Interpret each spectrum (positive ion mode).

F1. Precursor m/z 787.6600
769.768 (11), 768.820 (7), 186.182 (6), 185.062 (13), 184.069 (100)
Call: Ion formula probably C45H90N2O6P+. The selected precursor is its M+2 isotope peak. RT 1322 s.

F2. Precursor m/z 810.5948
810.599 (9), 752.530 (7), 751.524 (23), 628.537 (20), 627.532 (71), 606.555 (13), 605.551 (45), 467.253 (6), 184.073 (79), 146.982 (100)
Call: Ion formula probably C44H86NNaO8P+. A better scan would help confirm this. Estimated probability 0.87. RT 1322 s.
Peak formulas, by exact mass: 810.599 precursor; 751.524 C41H77NaO8P+ loss of C3H9N; 605.551 C39H73O4+; 467.253 C23H41NaO6P+; 146.982 C2H5NaO4P+

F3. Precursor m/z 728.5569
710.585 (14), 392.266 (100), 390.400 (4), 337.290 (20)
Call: Ion formula probably C41H79NO7P+. RT 1326 s.

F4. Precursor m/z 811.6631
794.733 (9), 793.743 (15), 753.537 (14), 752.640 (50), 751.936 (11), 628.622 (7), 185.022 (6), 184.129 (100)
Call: Ion formula probably C47H92N2O6P+. A better scan would help confirm this. Much of the strong signal is not assigned to this ion. RT 1328 s.

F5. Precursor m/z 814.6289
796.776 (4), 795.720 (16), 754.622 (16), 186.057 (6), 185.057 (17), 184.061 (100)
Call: Likely the lipid PC 38:2 (C46H88NO8P, [M+H]+). A better scan would help confirm this. Estimated probability 0.78. RT 1329 s.
Peak formulas, by exact mass: 185.057 C5H14O5P+; 184.061 C8H10NO4+

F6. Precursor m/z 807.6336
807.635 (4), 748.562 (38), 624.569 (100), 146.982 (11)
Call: Tentatively the lipid SM 40:2;O2 (C45H89N2O6P, [M+Na]+). Estimated probability 0.51. RT 1337 s.
Peak formulas, by exact mass: 807.635 precursor; 748.562 C42H80NNaO6P+ loss of C3H9N; 146.982 C2H5NaO4P+

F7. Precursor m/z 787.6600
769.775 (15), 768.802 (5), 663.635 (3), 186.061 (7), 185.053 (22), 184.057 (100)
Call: Ion formula probably C45H90N2O6P+. The selected precursor is its M+2 isotope peak. RT 1343 s.

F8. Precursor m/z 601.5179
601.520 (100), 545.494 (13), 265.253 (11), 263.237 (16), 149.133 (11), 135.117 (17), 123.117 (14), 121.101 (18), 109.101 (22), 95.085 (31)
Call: Ion formula probably C39H69O4+. Estimated probability 0.85. RT 1349 s.
Peak formulas, by exact mass: 601.520 precursor; 545.494 C36H65O3+ loss of C3H4O; 265.253 C18H33O+; 263.237 C18H31O+; 149.133 C11H17+; 135.117 C10H15+; 123.117 C9H15+; 121.101 C9H13+; 109.101 C8H13+; 95.085 C7H11+

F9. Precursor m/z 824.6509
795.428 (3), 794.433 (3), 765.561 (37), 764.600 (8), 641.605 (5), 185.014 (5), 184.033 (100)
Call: Ion formula C48H91NO7P+; adduct and structure open. A better scan would help confirm this. Much of the strong signal is not assigned to this ion. RT 1349 s.

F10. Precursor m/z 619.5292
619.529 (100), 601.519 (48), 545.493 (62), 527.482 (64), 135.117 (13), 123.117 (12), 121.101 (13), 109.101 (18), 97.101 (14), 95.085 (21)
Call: Ion C39H71O5+, likely [M+H]+ of C39H70O5; structure open. Estimated probability 0.85. RT 1351 s.
Peak formulas, by exact mass: 619.529 precursor; 601.519 C39H69O4+ loss of H2O; 545.493 C36H65O3+ loss of C3H6O2; 527.482 C36H63O2+ loss of C3H8O3; 135.117 C10H15+; 123.117 C9H15+; 121.101 C9H13+; 109.101 C8H13+; 97.101 C7H13+; 95.085 C7H11+

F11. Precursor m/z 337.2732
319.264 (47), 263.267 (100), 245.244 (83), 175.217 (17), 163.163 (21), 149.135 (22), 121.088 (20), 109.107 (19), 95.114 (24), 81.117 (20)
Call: Ion formula probably C21H37O3+. RT 1352 s.

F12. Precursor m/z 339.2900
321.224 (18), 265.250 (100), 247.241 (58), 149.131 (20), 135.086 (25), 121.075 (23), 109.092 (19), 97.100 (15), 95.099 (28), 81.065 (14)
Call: Small ions: 121.075 C7H9N2+. RT 1352 s.

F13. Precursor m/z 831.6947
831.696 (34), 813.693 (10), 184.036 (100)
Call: Ion formula probably C47H96N2O7P+. This ion alone may not settle the call. Estimated probability 0.67. RT 1353 s.
Peak formulas, by exact mass: 831.696 precursor; 184.036 C4H11NO5P+

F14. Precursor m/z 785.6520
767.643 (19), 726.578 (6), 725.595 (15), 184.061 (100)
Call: Ion formula probably C45H90N2O6P+. RT 1357 s.

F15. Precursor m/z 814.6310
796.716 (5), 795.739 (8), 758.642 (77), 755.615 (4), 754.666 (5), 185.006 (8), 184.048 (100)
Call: Ion formula probably C46H89NO8P+. A better scan would help confirm this. RT 1358 s.

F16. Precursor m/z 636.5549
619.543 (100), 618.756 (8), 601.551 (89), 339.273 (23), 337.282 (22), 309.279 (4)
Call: Ion formula probably C39H74NO5+. A better scan would help confirm this. Much of the strong signal is not assigned to this ion. RT 1360 s.

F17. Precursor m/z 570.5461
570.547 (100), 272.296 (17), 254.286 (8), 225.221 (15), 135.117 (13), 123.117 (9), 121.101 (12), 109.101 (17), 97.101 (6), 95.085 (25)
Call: Ion formula probably C35H72NO4+. A better scan would help confirm this. Estimated probability 0.76. RT 1362 s.
Peak formulas, by exact mass: 570.547 precursor; 225.221 C15H29O+; 135.117 C10H15+; 123.117 C9H15+; 121.101 C9H13+; 109.101 C8H13+; 97.101 C7H13+; 95.085 C7H11+

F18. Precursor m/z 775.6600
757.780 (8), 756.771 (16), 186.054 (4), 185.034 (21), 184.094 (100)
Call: Ion formula probably C44H90N2O6P+. The selected precursor is its M+2 isotope peak. RT 1362 s.

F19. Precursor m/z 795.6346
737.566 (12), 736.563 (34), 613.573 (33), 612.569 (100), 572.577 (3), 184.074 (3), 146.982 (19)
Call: Ion C44H89N2NaO6P+, likely [M+Na]+ of C44H89N2O6P; structure open. Class: Sphingolipids. Estimated probability 0.78. RT 1362 s.
Peak formulas, by exact mass: 736.563 C41H80NNaO6P+ loss of C3H9N; 146.982 C2H5NaO4P+

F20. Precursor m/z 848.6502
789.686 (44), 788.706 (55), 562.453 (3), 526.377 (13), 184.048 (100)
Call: Ion formula probably C50H91NO7P+. A better scan would help confirm this. RT 1365 s.

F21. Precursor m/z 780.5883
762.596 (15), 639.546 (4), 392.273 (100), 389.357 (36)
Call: Tentatively the lipid PE 40:3 (C45H84NO8P, [M+H-H2O]+). A better scan would help confirm this. Estimated probability 0.66. RT 1367 s.
Peak formulas, by exact mass: 639.546 C39H76O4P+

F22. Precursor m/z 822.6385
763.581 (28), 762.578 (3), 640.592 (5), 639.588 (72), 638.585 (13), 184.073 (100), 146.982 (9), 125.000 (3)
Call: Tentatively the lipid PC O-40:5 (C48H88NO7P, [M+H]+). Estimated probability 0.56. RT 1370 s.
Peak formulas, by exact mass: 639.588 C47H75+; 638.585 C43H76NO2+; 184.073 C5H15NO4P+

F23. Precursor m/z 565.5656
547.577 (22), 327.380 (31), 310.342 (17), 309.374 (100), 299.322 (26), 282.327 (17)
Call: Ion formula probably C36H73N2O2+. A better scan would help confirm this. Much of the strong signal is not assigned to this ion. RT 1372 s.

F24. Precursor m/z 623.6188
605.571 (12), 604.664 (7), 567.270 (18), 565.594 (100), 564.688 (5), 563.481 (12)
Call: Likely inorganic or metal-containing ion. A better scan would help confirm this. Estimated probability 0.78. RT 1372 s.

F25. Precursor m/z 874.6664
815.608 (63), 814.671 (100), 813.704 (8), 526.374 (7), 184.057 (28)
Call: Ion formula probably C52H93NO7P+. A better scan would help confirm this. RT 1375 s.

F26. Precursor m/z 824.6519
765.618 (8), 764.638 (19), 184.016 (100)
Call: Tentatively the lipid PC O-40:4 (C48H90NO7P, [M+H]+). Estimated probability 0.57. RT 1378 s.
Peak formulas, by exact mass: 765.618 C46H86O6P+ loss of C2H5NO; 184.016 C7H7NO3P+

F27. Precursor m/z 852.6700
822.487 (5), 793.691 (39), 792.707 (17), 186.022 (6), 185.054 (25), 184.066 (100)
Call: Ion formula probably C50H93NO7P+. The selected precursor is its M+2 isotope peak. RT 1378 s.

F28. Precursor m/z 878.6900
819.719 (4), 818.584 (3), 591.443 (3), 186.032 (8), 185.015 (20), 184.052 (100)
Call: Ion formula probably C52H95NO7P+. The selected precursor is its M+2 isotope peak. Estimated probability 0.51. RT 1386 s.

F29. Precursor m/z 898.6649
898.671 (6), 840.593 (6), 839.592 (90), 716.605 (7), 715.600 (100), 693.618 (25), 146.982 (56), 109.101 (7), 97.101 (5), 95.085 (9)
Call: Tentatively the lipid PC O-44:6 (C52H94NO7P, [M+Na]+). Estimated probability 0.66. RT 1386 s.
Peak formulas, by exact mass: 898.671 precursor; 839.592 C49H85NaO7P+ loss of C3H9N; 146.982 C2H5NaO4P+; 109.101 C8H13+; 97.101 C7H13+; 95.085 C7H11+

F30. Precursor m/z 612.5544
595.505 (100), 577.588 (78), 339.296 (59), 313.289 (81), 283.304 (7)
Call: Ion formula C37H74NO5+; adduct and structure open. A better scan would help confirm this. RT 1400 s.

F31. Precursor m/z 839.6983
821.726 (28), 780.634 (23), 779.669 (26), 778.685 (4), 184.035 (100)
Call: Ion formula probably C49H96N2O6P+. A better scan would help confirm this. RT 1400 s.

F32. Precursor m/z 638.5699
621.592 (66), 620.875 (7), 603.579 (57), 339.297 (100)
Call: Ion formula probably C39H76NO5+. Much of the strong signal is not assigned to this ion. RT 1402 s.

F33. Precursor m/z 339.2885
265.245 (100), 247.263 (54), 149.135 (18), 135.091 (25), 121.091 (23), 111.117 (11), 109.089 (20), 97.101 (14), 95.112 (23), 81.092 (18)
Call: Ion formula probably C21H39O3+. RT 1404 s.

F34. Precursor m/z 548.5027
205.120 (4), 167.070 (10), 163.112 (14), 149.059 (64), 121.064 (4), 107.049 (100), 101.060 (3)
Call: Likely Irganox 1076, CCCCCCCCCCCCCCCCCCOC(=O)CCc1cc(C(C)(C)C)c(O)c(C(C)(C)C)c1 or a close isomer (C35H62O3, [M+NH4]+). Class: Fatty Acyls. Estimated probability 0.81. RT 1407 s.
Peak formulas, by exact mass: 167.070 C9H11O3+; 163.112 C11H15O+; 149.059 C9H9O2+; 107.049 C7H7O+
Structure candidates for C35H62O3 [M+NH4]+, most likely first: 81% Irganox 1076, CCCCCCCCCCCCCCCCCCOC(=O)CCc1cc(C(C)(C)C)c(O)c(C(C)(C)C)c1; 19% other

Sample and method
Sample origin: Homo sapiens
Mass spectrometer: LTQ Velos ETD
Method: LC-MS/MS lipidomics positive mode
Clinical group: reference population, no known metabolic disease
Material: blood plasma
Data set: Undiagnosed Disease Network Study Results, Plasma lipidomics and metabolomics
